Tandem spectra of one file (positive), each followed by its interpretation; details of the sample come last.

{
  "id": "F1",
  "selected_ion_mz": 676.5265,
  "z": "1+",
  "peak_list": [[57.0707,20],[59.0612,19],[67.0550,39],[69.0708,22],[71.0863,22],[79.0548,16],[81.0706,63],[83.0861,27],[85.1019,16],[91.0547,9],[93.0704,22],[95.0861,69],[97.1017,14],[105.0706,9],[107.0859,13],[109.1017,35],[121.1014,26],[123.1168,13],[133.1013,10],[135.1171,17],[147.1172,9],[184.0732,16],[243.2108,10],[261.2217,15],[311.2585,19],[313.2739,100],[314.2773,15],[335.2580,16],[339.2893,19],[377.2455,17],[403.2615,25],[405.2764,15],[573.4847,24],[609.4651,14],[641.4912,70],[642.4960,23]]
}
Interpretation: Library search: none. Candidate ion formulas, none certain: C39H70N3O6+ 0.09. Neutral losses: H2O + NH3 to 641.4912. Fragments with one fitting formula: 147.1172 C11H15+, 135.1171 C10H15+, 133.1013 C10H13+, 121.1014 C9H13+, 109.1017 C8H13+, 107.0859 C8H11+, 105.0706 C8H9+, 97.1017 C7H13+, 95.0861 C7H11+, 93.0704 C7H9+, 91.0547 C7H7+, 85.1019 C6H13+, 83.0861 C6H11+, 81.0706 C6H9+, 79.0548 C6H7+, 71.0863 C5H11+, 69.0708 C5H9+, 67.0550 C5H7+, 59.0612 C2H7N2+, 57.0707 C4H9+. RT = 12.7 min

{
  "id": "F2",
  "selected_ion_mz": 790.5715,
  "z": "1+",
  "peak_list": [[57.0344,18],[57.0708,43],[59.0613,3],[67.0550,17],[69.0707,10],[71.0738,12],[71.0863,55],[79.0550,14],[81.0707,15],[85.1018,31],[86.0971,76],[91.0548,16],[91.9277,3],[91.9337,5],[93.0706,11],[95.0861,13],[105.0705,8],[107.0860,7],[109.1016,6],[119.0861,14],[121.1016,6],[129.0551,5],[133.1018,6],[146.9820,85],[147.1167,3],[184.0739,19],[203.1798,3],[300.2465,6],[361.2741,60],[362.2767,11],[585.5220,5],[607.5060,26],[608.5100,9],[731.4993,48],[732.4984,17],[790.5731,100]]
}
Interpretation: Tentatively the lipid PC O-36:4 (C44H82NO7P, [M+Na]+). (p = 0.54). RT = 12.7 min.
Assigned peaks: 57.0344 C3H5O+; 57.0708 C4H9+; 67.0550 C5H7+; 69.0707 C5H9+; 71.0863 C5H11+; 79.0550 C6H7+; 81.0707 C6H9+; 85.1018 C6H13+; 86.0971 C5H12N+; 91.0548 C7H7+; 93.0706 C7H9+; 95.0861 C7H11+; 105.0705 C8H9+; 107.0860 C8H11+; 109.1016 C8H13+; 119.0861 C9H11+; 121.1016 C9H13+; 129.0551 C6H9O3+; 133.1018 C10H13+; 146.9820 C2H5NaO4P+; 731.4993 C41H73NaO7P+ loss of C3H9N; 732.4984 C40H72NNaO7P+ loss of C4H10; 790.5731 C44H82NNaO7P+ precursor

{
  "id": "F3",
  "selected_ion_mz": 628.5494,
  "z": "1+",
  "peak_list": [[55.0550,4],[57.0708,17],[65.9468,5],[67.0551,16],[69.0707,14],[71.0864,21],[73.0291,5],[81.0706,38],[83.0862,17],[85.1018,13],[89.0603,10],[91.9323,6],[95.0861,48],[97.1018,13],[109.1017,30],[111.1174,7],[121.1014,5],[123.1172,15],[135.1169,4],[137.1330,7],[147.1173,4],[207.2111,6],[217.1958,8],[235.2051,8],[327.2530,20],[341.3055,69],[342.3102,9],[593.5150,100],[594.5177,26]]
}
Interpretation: Tentative composition C37H74NO6+. RT = 12.8 min.
Assigned peaks: 55.0550 C4H7+; 57.0708 C4H9+; 67.0551 C5H7+; 69.0707 C5H9+; 71.0864 C5H11+; 73.0291 C3H5O2+; 81.0706 C6H9+; 83.0862 C6H11+; 85.1018 C6H13+; 95.0861 C7H11+; 97.1018 C7H13+; 109.1017 C8H13+; 111.1174 C8H15+; 121.1014 C9H13+; 123.1172 C9H15+; 135.1169 C10H15+; 137.1330 C10H17+; 207.2111 C15H27+; 217.1958 C16H25+; 235.2051 C16H27O+; 327.2530 C19H35O4+; 341.3055 C21H41O3+; 593.5150 C37H69O5+ loss of H2O + NH3

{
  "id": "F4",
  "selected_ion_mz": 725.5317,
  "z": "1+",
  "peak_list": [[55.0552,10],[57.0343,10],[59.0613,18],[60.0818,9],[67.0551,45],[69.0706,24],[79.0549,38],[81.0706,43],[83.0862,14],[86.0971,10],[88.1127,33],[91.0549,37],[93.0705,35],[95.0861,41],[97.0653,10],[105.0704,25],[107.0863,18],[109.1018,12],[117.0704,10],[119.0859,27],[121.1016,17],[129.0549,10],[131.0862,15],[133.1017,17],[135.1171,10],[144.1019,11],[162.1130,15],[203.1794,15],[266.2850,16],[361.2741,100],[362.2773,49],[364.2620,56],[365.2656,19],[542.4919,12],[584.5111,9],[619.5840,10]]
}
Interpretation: Likely the lipid PE O-36:5 (C41H74NO7P, [M+H]+). What was isolated is the M+1 isotope of that ion. (p = 0.80). RT = 12.8 min

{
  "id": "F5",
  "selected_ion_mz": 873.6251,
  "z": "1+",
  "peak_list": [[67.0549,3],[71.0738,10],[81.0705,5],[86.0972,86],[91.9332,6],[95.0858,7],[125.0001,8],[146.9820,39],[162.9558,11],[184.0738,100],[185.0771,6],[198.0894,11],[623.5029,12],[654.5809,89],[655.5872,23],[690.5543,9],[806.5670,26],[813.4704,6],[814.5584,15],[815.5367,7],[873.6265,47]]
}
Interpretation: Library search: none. No confident formula. Neutral losses: C3H9N to 814.5584. Fragments with one fitting formula: 95.0858 C7H11+, 86.0972 C5H12N+, 81.0705 C6H9+. RT = 12.8 min

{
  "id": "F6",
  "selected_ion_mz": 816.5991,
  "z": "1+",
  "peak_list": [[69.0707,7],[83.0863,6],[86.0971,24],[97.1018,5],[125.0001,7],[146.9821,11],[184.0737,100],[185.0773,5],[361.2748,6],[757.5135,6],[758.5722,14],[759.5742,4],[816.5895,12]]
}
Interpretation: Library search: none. No confident formula. Fragments with one fitting formula: 86.0971 C5H12N+, 83.0863 C6H11+, 69.0707 C5H9+. RT = 12.8 min

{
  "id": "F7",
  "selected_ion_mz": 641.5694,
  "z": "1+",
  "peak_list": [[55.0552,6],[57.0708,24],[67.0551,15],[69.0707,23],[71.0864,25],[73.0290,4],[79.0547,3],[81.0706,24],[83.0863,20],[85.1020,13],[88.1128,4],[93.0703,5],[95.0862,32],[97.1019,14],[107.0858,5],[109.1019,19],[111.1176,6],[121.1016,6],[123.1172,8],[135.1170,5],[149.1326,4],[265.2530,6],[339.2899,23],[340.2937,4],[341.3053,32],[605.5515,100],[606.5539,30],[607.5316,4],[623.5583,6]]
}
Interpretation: Tentative composition C39H77O6+. RT = 12.8 min.
Assigned peaks: 55.0552 C4H7+; 57.0708 C4H9+; 67.0551 C5H7+; 69.0707 C5H9+; 71.0864 C5H11+; 81.0706 C6H9+; 83.0863 C6H11+; 85.1020 C6H13+; 93.0703 C7H9+; 95.0862 C7H11+; 97.1019 C7H13+; 107.0858 C8H11+; 109.1019 C8H13+; 111.1176 C8H15+; 121.1016 C9H13+; 123.1172 C9H15+; 135.1170 C10H15+; 265.2530 C18H33O+; 339.2899 C21H39O3+; 341.3053 C21H41O3+; 605.5515 C39H73O4+ loss of 2 H2O; 607.5316 C38H71O5+ loss of CH6O

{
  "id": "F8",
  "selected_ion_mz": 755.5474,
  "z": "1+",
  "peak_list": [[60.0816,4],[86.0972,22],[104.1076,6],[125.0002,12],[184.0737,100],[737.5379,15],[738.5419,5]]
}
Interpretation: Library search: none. No confident formula. Neutral losses: H2O to 737.5379. Fragments with one fitting formula: 104.1076 C5H14NO+, 86.0972 C5H12N+. RT = 12.8 min

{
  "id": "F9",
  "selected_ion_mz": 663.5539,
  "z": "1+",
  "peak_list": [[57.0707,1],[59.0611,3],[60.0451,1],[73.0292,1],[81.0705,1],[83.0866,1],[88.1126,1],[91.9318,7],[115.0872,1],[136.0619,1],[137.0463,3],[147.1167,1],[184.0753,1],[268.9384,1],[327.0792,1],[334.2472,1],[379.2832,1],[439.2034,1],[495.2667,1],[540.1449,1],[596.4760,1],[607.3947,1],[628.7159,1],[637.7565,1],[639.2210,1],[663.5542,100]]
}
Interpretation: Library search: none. No confident formula. Fragments with one fitting formula: 115.0872 C5H11N2O+, 88.1126 C5H14N+, 83.0866 C6H11+, 81.0705 C6H9+, 73.0292 C3H5O2+, 60.0451 C2H6NO+, 59.0611 C2H7N2+, 57.0707 C4H9+. RT = 12.8 min

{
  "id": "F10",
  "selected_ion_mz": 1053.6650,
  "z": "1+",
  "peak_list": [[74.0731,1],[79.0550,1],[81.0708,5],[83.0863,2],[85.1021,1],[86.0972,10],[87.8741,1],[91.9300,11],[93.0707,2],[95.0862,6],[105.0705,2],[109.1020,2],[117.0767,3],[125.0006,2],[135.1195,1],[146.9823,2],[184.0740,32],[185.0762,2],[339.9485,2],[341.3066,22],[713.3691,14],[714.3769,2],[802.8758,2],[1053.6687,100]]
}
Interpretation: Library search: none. No confident formula. Fragments with one fitting formula: 109.1020 C8H13+, 105.0705 C8H9+, 95.0862 C7H11+, 93.0707 C7H9+, 86.0972 C5H12N+, 83.0863 C6H11+, 81.0708 C6H9+. RT = 12.8 min

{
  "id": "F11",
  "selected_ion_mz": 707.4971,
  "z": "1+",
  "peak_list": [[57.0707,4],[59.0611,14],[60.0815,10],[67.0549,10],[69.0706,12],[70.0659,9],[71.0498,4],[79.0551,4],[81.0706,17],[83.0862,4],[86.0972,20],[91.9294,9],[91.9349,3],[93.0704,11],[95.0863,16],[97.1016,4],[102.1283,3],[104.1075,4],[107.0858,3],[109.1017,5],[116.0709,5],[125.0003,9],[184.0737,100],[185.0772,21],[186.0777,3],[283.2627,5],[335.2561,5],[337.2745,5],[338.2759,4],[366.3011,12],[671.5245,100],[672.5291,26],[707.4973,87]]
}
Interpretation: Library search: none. No confident formula. Neutral losses: HCl to 671.5245. Fragments with one fitting formula: 116.0709 C5H10NO2+, 109.1017 C8H13+, 95.0863 C7H11+, 93.0704 C7H9+, 86.0972 C5H12N+, 81.0706 C6H9+, 70.0659 C4H8N+, 69.0706 C5H9+, 67.0549 C5H7+, 60.0815 C3H10N+, 59.0611 C2H7N2+. RT = 12.8 min

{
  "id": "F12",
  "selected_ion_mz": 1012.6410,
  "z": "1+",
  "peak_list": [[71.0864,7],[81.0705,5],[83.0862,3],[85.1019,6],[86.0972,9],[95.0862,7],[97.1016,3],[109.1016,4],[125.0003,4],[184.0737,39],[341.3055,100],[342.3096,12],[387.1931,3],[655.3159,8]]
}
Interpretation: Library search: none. No confident formula. Fragments with one fitting formula: 95.0862 C7H11+, 86.0972 C5H12N+, 85.1019 C6H13+, 71.0864 C5H11+. RT = 12.8 min

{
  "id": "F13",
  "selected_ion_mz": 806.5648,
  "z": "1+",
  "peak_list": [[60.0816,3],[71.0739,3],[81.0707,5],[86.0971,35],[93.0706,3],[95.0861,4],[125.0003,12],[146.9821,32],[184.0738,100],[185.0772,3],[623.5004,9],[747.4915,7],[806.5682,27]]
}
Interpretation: Likely the lipid PC 38:6 (C46H80NO8P, [M+H]+). (p = 0.79). RT = 12.9 min.
Assigned peaks: 81.0707 C6H9+; 86.0971 C5H12N+; 95.0861 C7H11+; 125.0003 C2H6O4P+; 806.5682 C46H81NO8P+ precursor

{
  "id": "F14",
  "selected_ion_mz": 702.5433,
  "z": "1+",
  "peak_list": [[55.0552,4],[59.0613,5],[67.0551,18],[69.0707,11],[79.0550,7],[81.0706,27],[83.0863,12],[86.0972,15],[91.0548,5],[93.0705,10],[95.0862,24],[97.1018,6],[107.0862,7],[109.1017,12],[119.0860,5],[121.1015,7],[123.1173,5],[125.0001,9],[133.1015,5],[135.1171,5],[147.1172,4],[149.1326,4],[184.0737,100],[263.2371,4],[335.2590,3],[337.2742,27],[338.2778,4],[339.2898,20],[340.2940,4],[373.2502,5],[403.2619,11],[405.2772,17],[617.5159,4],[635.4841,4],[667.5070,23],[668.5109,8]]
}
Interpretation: Tentative composition C39H77NO7P+. Likely class: Glycerophospholipids. (p = 0.70). RT = 12.9 min.
Assigned peaks: 55.0552 C4H7+; 67.0551 C5H7+; 69.0707 C5H9+; 79.0550 C6H7+; 81.0706 C6H9+; 83.0863 C6H11+; 86.0972 C5H12N+; 91.0548 C7H7+; 93.0705 C7H9+; 95.0862 C7H11+; 97.1018 C7H13+; 107.0862 C8H11+; 109.1017 C8H13+; 119.0860 C9H11+; 121.1015 C9H13+; 123.1173 C9H15+; 125.0001 C2H6O4P+; 133.1015 C10H13+; 135.1171 C10H15+; 149.1326 C11H17+; 337.2742 C21H37O3+; 339.2898 C21H39O3+; 373.2502 C20H38O4P+; 403.2619 C21H40O5P+; 405.2772 C21H42O5P+; 635.4841 C38H68O5P+ loss of CH9NO2; 667.5070 C39H72O6P+ loss of H2O + NH3

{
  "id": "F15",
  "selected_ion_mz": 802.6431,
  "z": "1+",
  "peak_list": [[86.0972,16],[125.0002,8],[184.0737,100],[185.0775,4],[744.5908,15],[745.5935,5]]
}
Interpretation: Tentatively the lipid SM 39:3;O3 (C44H85N2O7P, [M+NH4]+). (p = 0.61). RT = 12.9 min.
Assigned peaks: 86.0972 C5H12N+; 125.0002 C2H6O4P+; 744.5908 C42H83NO7P+ loss of C2H6N2

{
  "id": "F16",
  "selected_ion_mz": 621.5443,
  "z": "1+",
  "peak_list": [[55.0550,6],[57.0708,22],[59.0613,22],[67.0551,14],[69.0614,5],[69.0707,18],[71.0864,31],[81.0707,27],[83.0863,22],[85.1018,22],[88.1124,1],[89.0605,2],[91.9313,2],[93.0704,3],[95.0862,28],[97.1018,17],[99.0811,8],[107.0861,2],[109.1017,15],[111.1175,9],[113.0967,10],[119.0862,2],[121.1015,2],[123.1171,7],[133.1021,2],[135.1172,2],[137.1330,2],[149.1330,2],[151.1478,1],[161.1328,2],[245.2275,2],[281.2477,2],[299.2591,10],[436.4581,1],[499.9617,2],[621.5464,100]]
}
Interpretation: Tentative composition C39H73O5+. RT = 12.9 min.
Assigned peaks: 55.0550 C4H7+; 57.0708 C4H9+; 67.0551 C5H7+; 69.0707 C5H9+; 71.0864 C5H11+; 81.0707 C6H9+; 83.0863 C6H11+; 85.1018 C6H13+; 93.0704 C7H9+; 95.0862 C7H11+; 97.1018 C7H13+; 99.0811 C6H11O+; 107.0861 C8H11+; 109.1017 C8H13+; 111.1175 C8H15+; 113.0967 C7H13O+; 119.0862 C9H11+; 121.1015 C9H13+; 123.1171 C9H15+; 133.1021 C10H13+; 135.1172 C10H15+; 137.1330 C10H17+; 149.1330 C11H17+; 151.1478 C11H19+; 161.1328 C12H17+; 245.2275 C18H29+; 281.2477 C18H33O2+; 299.2591 C18H35O3+; 621.5464 C39H73O5+ precursor

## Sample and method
Sample origin: Homo sapiens
Acquired on: Q-Exactive
Preparation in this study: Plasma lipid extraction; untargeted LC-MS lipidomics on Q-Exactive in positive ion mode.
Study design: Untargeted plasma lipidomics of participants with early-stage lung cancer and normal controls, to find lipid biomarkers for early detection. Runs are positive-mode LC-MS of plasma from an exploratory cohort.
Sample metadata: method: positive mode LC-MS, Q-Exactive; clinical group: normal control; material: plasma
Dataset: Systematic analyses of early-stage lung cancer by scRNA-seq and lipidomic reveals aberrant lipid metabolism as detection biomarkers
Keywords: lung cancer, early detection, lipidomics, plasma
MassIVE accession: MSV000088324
